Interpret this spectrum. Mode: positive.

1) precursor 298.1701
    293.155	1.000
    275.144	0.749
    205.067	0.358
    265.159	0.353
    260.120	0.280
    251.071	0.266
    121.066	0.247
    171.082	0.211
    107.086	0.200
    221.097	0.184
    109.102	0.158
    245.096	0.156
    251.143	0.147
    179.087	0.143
Small ions: 121.066 C8H9O+, 109.102 C8H13+, 107.086 C8H11+.
